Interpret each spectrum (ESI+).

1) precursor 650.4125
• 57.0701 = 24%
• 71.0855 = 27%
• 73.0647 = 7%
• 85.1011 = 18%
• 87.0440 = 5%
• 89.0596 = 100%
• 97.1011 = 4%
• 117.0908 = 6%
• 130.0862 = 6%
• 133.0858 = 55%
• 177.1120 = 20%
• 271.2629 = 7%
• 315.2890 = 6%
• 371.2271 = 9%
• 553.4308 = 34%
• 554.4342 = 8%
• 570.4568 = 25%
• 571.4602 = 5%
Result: Tentatively CCCCCCCCCCCCCOCCOCCOCCOCCOCCOCCOCCOCCOS(=O)(=O)O or a related isomer (C29H60O12S, [M+NH4]+). Retention time: 7.2 min.
Chance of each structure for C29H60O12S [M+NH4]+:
- CCCCCCCCCCCCCOCCOCCOCCOCCOCCOCCOCCOCCOS(=O)(=O)O: 0.40
- not listed: 0.60
Fragment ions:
- m/z 57.0701 C4H9+
- m/z 71.0855 C5H11+
- m/z 73.0647 C4H9O+
- m/z 85.1011 C6H13+
- m/z 87.0440 C4H7O2+
- m/z 89.0596 C4H9O2+
- m/z 97.1011 C7H13+
- m/z 117.0908 C6H13O2+
- m/z 133.0858 C6H13O3+
- m/z 177.1120 C8H17O4+
- m/z 271.2629 C17H35O2+
- m/z 315.2890 C19H39O3+
- m/z 371.2271 C16H35O9+
- m/z 553.4308 C29H61O9+

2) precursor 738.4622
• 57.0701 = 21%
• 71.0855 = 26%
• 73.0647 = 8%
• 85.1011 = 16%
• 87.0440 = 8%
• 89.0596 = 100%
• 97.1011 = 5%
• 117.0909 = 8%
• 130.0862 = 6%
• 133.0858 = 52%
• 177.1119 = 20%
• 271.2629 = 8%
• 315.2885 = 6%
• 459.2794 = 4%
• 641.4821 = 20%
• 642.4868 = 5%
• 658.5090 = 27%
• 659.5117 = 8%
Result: Tentatively CCCCCCCCCCCCCOCCOCCOCCOCCOCCOCCOCCOCCOCCOCCOS(=O)(=O)O or a related isomer (C33H68O14S, [M+NH4]+). Retention time: 7.2 min.
Chance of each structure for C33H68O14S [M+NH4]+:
- CCCCCCCCCCCCCOCCOCCOCCOCCOCCOCCOCCOCCOCCOCCOS(=O)(=O)O: 0.34
- not listed: 0.66
Fragment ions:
- m/z 57.0701 C4H9+
- m/z 71.0855 C5H11+
- m/z 73.0647 C4H9O+
- m/z 85.1011 C6H13+
- m/z 87.0440 C4H7O2+
- m/z 89.0596 C4H9O2+
- m/z 97.1011 C7H13+
- m/z 117.0909 C6H13O2+
- m/z 133.0858 C6H13O3+
- m/z 177.1119 C8H17O4+
- m/z 271.2629 C17H35O2+
- m/z 315.2885 C19H39O3+
- m/z 459.2794 C20H43O11+
- m/z 641.4821 C33H69O11+

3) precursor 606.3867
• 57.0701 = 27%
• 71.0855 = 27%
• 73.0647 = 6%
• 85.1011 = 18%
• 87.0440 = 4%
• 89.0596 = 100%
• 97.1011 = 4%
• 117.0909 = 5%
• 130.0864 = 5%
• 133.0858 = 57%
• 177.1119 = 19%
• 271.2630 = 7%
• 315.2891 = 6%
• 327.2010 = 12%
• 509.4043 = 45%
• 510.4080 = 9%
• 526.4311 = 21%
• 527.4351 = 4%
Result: C27H60NO11S+; most likely C27H56O11S as [M+NH4]+. No structure assigned. Class: Organic sulfuric acids and derivatives. Retention time: 7.1 min.
Chance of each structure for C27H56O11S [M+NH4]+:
- CCCCCCCCCCCCCOCCOCCOCCOCCOCCOCCOCCOS(=O)(=O)O: 0.47
- not listed: 0.53
Fragment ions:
- m/z 57.0701 C4H9+
- m/z 71.0855 C5H11+
- m/z 73.0647 C4H9O+
- m/z 85.1011 C6H13+
- m/z 87.0440 C4H7O2+
- m/z 89.0596 C4H9O2+
- m/z 97.1011 C7H13+
- m/z 117.0909 C6H13O2+
- m/z 133.0858 C6H13O3+
- m/z 177.1119 C8H17O4+
- m/z 271.2630 C17H35O2+
- m/z 315.2891 C19H39O3+
- m/z 327.2010 C14H31O8+
- m/z 509.4043 C27H57O8+

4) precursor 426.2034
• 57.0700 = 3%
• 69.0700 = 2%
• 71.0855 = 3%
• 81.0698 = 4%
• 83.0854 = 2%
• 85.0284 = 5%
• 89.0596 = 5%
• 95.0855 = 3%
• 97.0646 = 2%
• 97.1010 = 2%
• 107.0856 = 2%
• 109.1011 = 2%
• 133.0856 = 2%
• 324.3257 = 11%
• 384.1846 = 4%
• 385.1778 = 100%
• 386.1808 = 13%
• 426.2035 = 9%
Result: Candidate ion formulas, none certain: C21H33NO6P+ (score 0.15, explains 77%). Retention time: 7.0 min.

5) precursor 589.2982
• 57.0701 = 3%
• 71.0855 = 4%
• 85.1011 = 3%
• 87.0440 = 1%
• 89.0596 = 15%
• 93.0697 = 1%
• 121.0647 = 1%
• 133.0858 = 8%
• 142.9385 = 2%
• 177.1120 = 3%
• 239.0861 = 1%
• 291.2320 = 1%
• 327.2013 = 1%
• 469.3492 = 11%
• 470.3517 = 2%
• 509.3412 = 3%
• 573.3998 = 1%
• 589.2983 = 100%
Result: Neutral losses: SO3 to 509.3412. Fragments with one fitting formula: 133.0858 C6H13O3+, 121.0647 C8H9O+, 93.0697 C7H9+, 89.0596 C4H9O2+, 87.0440 C4H7O2+, 85.1011 C6H13+, 71.0855 C5H11+, 57.0701 C4H9+. Commonly read as 133.0858 (polyethylene glycol unit), 89.0596 (polyethylene glycol unit), though other structures fit. Retention time: 7.1 min.

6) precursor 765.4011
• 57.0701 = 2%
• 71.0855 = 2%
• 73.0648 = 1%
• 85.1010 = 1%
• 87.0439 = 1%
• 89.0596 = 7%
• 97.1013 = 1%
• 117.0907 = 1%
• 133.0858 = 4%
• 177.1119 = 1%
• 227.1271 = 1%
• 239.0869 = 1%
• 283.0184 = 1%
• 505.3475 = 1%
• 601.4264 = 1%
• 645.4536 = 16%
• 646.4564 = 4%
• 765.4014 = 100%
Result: Fragments with one fitting formula: 133.0858 C6H13O3+, 89.0596 C4H9O2+, 85.1010 C6H13+, 71.0855 C5H11+, 57.0701 C4H9+. Commonly read as 133.0858 (polyethylene glycol unit), 89.0596 (polyethylene glycol unit), though other structures fit. Retention time: 7.2 min.

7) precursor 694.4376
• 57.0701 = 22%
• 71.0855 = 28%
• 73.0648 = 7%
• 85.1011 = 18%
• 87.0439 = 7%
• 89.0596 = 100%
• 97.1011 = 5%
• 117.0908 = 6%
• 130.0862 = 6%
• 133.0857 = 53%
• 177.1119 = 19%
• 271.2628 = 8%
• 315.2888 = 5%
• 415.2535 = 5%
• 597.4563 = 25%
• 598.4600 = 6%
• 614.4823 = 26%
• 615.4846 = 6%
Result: C31H68NO13S+; most likely C31H64O13S as [M+NH4]+. No structure assigned. Retention time: 7.2 min.
Chance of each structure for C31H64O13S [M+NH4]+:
- CCCCCCCCCCCCCOCCOCCOCCOCCOCCOCCOCCOCCOCCOS(=O)(=O)O: 0.35
- not listed: 0.65
Fragment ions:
- m/z 57.0701 C4H9+
- m/z 71.0855 C5H11+
- m/z 73.0648 C4H9O+
- m/z 85.1011 C6H13+
- m/z 87.0439 C4H7O2+
- m/z 89.0596 C4H9O2+
- m/z 97.1011 C7H13+
- m/z 117.0908 C6H13O2+
- m/z 133.0857 C6H13O3+
- m/z 177.1119 C8H17O4+
- m/z 271.2628 C17H35O2+
- m/z 315.2888 C19H39O3+
- m/z 415.2535 C18H39O10+
- m/z 597.4563 C31H65O10+

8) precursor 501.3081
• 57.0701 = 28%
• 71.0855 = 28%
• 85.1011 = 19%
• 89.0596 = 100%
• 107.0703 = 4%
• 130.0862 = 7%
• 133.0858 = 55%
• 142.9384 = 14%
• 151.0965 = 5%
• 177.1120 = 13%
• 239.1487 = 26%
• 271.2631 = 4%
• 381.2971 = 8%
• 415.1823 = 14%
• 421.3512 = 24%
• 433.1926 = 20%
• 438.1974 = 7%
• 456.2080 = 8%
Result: Tentatively CCCCCCCCCCCCCOCCOCCOCCOCCOCCOS(=O)(=O)O or a related isomer (C23H48O9S, [M+H]+). Class: Organic sulfuric acids and derivatives. Retention time: 7.0 min.
Chance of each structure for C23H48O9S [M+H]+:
- CCCCCCCCCCCCCOCCOCCOCCOCCOCCOS(=O)(=O)O: 0.61
- not listed: 0.39
Fragment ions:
- m/z 57.0701 C4H9+
- m/z 71.0855 C5H11+
- m/z 85.1011 C6H13+
- m/z 89.0596 C4H9O2+
- m/z 133.0858 C6H13O3+
- m/z 151.0965 C6H15O4+
- m/z 177.1120 C8H17O4+
- m/z 239.1487 C10H23O6+
- m/z 271.2631 C17H35O2+
- m/z 421.3512 C23H49O6+

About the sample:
Source given for the study: built environment
MS platform: Q Exactive
Surface location: floor_addIfOfficeOrLab
Material: vinyl surface swab
Extract: 50% ethanol
Setting: office building
Method: C18 positive ESI Q Exactive Plus
Title: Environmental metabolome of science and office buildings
